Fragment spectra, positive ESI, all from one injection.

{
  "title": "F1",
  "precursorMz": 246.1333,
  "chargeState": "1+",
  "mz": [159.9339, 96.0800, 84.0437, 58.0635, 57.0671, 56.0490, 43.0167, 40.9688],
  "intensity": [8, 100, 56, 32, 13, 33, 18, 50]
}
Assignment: Ion formula probably C11H20NO5+. Retention time: 33 s.
Possible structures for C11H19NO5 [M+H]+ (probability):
0.20 diethyl 2-acetamido-2-ethylpropanedioate, CCOC(=O)C(CC)(NC(C)=O)C(=O)OCC
0.80 something else

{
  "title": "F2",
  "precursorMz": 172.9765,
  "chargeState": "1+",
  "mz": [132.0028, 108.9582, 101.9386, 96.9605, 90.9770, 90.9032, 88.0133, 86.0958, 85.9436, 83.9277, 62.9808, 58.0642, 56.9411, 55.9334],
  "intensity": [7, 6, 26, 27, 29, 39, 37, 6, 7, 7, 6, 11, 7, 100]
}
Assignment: Likely inorganic or metal-containing ion. Retention time: 35 s.

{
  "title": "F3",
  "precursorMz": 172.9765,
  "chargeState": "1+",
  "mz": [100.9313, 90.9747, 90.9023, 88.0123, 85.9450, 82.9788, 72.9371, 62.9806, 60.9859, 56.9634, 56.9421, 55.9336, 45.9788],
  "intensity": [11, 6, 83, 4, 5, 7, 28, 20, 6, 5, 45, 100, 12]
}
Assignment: Likely inorganic or metal-containing ion. Retention time: 35 s.

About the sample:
Organism: Thapsia garganica
Preparation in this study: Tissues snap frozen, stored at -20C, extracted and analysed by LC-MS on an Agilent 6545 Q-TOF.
Project: Thapsia Chemical Defense
